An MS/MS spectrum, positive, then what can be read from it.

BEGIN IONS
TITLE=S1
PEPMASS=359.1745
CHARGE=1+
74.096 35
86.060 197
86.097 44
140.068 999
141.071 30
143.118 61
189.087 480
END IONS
Best ion formula, uncertain: C15H27N4O4S+. Another ion of the same compound would help confirm this. Observed at 0.5 min.
